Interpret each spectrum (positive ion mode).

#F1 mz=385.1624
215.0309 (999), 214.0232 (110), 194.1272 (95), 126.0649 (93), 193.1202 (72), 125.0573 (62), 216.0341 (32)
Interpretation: Unassigned. Eluted at 3.3 min.

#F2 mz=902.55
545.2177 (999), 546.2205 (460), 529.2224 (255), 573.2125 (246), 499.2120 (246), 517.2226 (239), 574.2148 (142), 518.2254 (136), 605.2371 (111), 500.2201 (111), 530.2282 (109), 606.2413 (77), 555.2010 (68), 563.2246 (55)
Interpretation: Ion C55H73N4O7+, likely [M+H]+ of C55H72N4O7; structure open. The selected precursor is its M+1 isotope peak. Eluted at 3.4 min.

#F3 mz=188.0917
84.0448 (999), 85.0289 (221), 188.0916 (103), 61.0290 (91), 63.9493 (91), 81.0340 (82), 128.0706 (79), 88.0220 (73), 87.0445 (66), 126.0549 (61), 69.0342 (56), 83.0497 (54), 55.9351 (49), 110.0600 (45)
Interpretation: Fragments with one fitting formula: 128.0706 C6H10NO2+, 126.0549 C6H8NO2+, 87.0445 C4H7O2+, 85.0289 C4H5O2+, 84.0448 C4H6NO+, 83.0497 C5H7O+, 81.0340 C5H5O+, 61.0290 C2H5O2+. Often a marker: 84.0448 (glutamate or glutamine fragment); isomers are possible. Eluted at 3.1 min.

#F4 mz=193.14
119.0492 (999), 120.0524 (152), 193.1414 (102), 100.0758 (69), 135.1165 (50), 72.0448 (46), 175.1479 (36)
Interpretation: No annotation. Eluted at 3.8 min.

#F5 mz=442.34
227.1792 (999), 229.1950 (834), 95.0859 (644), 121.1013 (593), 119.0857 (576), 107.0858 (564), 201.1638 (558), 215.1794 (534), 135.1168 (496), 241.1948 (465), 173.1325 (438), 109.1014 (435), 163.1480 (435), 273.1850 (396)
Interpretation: Composition C29H45O3+; not identified further. The selected precursor is its M+1 isotope peak. Eluted at 3.2 min.

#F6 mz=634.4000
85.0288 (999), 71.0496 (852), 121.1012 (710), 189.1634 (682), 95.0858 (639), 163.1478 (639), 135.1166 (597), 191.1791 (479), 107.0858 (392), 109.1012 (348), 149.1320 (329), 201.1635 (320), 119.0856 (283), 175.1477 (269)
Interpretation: Fragments with one fitting formula: 163.1478 C12H19+, 135.1166 C10H15+, 119.0856 C9H11+, 109.1012 C8H13+, 107.0858 C8H11+, 95.0858 C7H11+, 85.0288 C4H5O2+, 71.0496 C4H7O+. Eluted at 3.2 min.

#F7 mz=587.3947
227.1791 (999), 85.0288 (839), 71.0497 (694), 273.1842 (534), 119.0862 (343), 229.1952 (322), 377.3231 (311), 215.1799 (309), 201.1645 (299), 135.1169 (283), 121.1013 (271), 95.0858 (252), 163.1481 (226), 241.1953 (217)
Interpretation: Fragments with one fitting formula: 163.1481 C12H19+, 135.1169 C10H15+, 119.0862 C9H11+, 95.0858 C7H11+, 85.0288 C4H5O2+, 71.0497 C4H7O+. Eluted at 3.2 min.

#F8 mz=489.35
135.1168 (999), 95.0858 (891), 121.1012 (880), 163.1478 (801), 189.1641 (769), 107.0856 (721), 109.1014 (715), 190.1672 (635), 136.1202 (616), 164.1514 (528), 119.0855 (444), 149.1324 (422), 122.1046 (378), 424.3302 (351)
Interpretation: Fragments with one fitting formula: 163.1478 C12H19+, 149.1324 C11H17+, 135.1168 C10H15+, 119.0855 C9H11+, 109.1014 C8H13+, 107.0856 C8H11+, 95.0858 C7H11+. Eluted at 3.2 min.

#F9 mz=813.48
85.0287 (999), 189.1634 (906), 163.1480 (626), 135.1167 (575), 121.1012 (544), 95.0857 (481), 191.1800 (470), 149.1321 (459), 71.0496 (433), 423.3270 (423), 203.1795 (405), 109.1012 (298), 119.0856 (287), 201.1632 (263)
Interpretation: Tentative composition C42H70NO14+. The selected precursor is its M+1 isotope peak. Eluted at 3.2 min.

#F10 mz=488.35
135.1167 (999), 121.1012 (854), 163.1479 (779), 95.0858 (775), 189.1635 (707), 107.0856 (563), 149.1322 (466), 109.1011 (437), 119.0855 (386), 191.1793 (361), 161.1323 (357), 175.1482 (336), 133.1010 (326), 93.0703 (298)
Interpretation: Fragments with one fitting formula: 163.1479 C12H19+, 161.1323 C12H17+, 149.1322 C11H17+, 135.1167 C10H15+, 133.1010 C10H13+, 119.0855 C9H11+, 109.1011 C8H13+, 107.0856 C8H11+, 95.0858 C7H11+, 93.0703 C7H9+. Eluted at 3.6 min.

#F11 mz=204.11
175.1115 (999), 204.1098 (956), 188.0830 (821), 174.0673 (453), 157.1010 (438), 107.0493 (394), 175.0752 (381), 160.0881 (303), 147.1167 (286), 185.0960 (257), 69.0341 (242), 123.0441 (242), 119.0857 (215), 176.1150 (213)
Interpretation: Composition C13H15O2+; not identified further. The selected precursor is its M+1 isotope peak. Eluted at 3.9 min.

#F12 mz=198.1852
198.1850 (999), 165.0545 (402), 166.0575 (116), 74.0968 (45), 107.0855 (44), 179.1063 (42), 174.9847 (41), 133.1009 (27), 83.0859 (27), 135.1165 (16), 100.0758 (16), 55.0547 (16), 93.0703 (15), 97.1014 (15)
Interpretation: Fragments with one fitting formula: 83.0859 C6H11+, 74.0968 C4H12N+. Eluted at 3.8 min.

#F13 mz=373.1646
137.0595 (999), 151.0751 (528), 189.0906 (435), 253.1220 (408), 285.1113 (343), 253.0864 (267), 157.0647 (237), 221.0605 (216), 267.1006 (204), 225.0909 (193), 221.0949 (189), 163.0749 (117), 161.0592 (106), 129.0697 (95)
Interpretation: Fragments with one fitting formula: 129.0697 C10H9+. Eluted at 3.6 min.

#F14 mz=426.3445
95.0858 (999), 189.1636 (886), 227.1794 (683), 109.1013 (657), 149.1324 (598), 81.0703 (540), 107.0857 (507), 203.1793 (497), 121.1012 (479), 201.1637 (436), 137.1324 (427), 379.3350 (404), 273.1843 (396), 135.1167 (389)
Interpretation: Tentative composition C29H45O2+. The selected precursor is its M+1 isotope peak. Eluted at 3.7 min.

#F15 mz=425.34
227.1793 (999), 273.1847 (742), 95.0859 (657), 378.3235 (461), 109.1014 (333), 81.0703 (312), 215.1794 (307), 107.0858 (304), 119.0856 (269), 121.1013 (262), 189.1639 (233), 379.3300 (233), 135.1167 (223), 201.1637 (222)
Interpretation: Fragments with one fitting formula: 135.1167 C10H15+, 119.0856 C9H11+, 109.1014 C8H13+, 107.0858 C8H11+, 95.0859 C7H11+, 81.0703 C6H9+. Eluted at 3.2 min.

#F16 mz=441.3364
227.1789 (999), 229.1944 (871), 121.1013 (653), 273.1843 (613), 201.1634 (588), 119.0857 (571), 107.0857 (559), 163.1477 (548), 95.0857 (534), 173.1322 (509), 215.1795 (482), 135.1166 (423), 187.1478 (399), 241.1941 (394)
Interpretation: Fragments with one fitting formula: 173.1322 C13H17+, 135.1166 C10H15+, 119.0857 C9H11+, 107.0857 C8H11+, 95.0857 C7H11+. Eluted at 3.2 min.

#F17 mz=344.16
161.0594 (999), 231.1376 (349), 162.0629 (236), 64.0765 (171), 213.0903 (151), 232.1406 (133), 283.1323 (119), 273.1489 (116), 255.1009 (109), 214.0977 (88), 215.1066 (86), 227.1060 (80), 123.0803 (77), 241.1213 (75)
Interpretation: Fragments with one fitting formula: 123.0803 C8H11O+. Eluted at 3.4 min.

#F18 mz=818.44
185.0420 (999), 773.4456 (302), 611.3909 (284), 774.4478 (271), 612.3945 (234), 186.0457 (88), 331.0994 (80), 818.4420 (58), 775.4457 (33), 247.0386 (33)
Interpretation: Likely CC1CCC2(C(=O)OC3OC(CO)C(O)C(O)C3O)CCC3(C(=O)O)C(=CCC4C5(C)CCC(OC6OC(C)C(O)C(O)C6O)C(C)(C)C5CCC43C)C2C1C or a close isomer (C42H66O14, [M+Na]+). The selected precursor is its M+1 isotope peak. Eluted at 3.2 min.

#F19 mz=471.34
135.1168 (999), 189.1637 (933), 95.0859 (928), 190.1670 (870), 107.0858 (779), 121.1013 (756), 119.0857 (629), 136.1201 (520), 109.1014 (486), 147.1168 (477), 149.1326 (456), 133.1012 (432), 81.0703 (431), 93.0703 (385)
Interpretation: Fragments with one fitting formula: 149.1326 C11H17+, 147.1168 C11H15+, 135.1168 C10H15+, 133.1012 C10H13+, 119.0857 C9H11+, 109.1014 C8H13+, 107.0858 C8H11+, 95.0859 C7H11+, 93.0703 C7H9+, 81.0703 C6H9+. Eluted at 3.7 min.

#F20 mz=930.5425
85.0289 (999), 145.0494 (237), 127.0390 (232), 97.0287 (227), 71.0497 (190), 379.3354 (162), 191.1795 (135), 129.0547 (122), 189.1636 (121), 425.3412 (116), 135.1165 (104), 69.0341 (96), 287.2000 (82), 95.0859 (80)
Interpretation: Fragments with one fitting formula: 135.1165 C10H15+, 129.0547 C6H9O3+, 127.0390 C6H7O3+, 97.0287 C5H5O2+, 95.0859 C7H11+, 85.0289 C4H5O2+, 71.0497 C4H7O+, 69.0341 C4H5O+. Eluted at 3.7 min.

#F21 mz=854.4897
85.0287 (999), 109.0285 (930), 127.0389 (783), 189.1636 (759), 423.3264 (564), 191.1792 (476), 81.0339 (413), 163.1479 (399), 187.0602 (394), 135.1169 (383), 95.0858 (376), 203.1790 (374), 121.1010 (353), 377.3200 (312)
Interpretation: Fragments with one fitting formula: 163.1479 C12H19+, 135.1169 C10H15+, 127.0389 C6H7O3+, 109.0285 C6H5O2+, 95.0858 C7H11+, 85.0287 C4H5O2+, 81.0339 C5H5O+. Eluted at 3.6 min.

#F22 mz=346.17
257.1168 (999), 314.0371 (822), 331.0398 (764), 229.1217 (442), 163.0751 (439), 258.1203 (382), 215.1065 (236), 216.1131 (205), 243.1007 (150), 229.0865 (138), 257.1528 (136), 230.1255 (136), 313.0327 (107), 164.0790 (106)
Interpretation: Likely calcium adduct ion: CaC15H31N2O2Cl+. Eluted at 3.6 min.

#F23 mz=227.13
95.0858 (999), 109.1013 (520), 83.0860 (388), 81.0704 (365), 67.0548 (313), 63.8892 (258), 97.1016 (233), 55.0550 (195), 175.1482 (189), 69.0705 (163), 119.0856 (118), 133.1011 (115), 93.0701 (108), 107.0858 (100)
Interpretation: Fragments with one fitting formula: 133.1011 C10H13+, 119.0856 C9H11+, 109.1013 C8H13+, 107.0858 C8H11+, 97.1016 C7H13+, 95.0858 C7H11+, 93.0701 C7H9+, 83.0860 C6H11+, 81.0704 C6H9+, 69.0705 C5H9+, 67.0548 C5H7+. Eluted at 3.9 min.

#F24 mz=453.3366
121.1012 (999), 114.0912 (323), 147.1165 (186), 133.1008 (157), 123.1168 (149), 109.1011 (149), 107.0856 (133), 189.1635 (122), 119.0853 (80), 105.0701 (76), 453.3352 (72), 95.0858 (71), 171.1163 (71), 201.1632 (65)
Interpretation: Fragments with one fitting formula: 147.1165 C11H15+, 133.1008 C10H13+, 123.1168 C9H15+, 119.0853 C9H11+, 114.0912 C6H12NO+, 109.1011 C8H13+, 107.0856 C8H11+, 105.0701 C8H9+, 95.0858 C7H11+. Eluted at 3.3 min.

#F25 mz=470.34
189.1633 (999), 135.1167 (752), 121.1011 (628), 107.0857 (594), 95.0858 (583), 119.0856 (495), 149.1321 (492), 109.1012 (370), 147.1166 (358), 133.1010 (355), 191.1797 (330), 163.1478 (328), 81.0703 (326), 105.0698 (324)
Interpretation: Fragments with one fitting formula: 163.1478 C12H19+, 149.1321 C11H17+, 147.1166 C11H15+, 135.1167 C10H15+, 133.1010 C10H13+, 119.0856 C9H11+, 109.1012 C8H13+, 107.0857 C8H11+, 105.0698 C8H9+, 95.0858 C7H11+, 81.0703 C6H9+. Eluted at 3.8 min.

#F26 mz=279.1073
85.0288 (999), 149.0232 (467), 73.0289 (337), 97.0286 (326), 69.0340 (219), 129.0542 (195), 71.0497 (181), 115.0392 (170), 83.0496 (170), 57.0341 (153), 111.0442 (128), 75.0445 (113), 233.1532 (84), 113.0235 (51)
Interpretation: Fragments with one fitting formula: 115.0392 C5H7O3+, 113.0235 C5H5O3+, 111.0442 C6H7O2+, 97.0286 C5H5O2+, 85.0288 C4H5O2+, 83.0496 C5H7O+, 75.0445 C3H7O2+, 73.0289 C3H5O2+, 71.0497 C4H7O+, 69.0340 C4H5O+, 57.0341 C3H5O+. Eluted at 3.1 min.

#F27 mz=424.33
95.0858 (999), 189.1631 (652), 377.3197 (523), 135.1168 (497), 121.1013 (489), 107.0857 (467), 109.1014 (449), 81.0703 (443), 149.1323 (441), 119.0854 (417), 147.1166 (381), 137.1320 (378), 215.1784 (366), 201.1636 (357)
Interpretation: Fragments with one fitting formula: 149.1323 C11H17+, 147.1166 C11H15+, 135.1168 C10H15+, 119.0854 C9H11+, 109.1014 C8H13+, 107.0857 C8H11+, 95.0858 C7H11+, 81.0703 C6H9+. Eluted at 3.3 min.

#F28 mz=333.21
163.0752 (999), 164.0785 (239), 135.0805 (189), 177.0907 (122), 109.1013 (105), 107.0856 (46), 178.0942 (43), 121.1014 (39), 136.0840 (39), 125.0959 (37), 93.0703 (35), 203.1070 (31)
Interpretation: Fragments with one fitting formula: 109.1013 C8H13+. Eluted at 3.6 min.

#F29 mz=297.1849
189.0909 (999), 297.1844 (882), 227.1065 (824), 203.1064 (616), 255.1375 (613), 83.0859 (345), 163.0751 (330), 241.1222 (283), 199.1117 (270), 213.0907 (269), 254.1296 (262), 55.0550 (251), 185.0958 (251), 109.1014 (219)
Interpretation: Fragments with one fitting formula: 109.1014 C8H13+, 83.0859 C6H11+. Eluted at 3.6 min.

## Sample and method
Source: Euphorbiaceae
Acquired on: Q-Exactive Plus
Preparation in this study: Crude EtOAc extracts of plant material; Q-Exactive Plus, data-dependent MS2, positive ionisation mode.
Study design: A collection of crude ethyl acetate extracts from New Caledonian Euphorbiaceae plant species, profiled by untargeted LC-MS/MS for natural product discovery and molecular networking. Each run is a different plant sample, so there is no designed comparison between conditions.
Material: plant crude extract
Setting: New Caledonia
Extract: ethyl acetate
Method: Q-Exactive Plus, ddMS2, positive mode
Title: New Caledonian Euphorbiaceae part1
MassIVE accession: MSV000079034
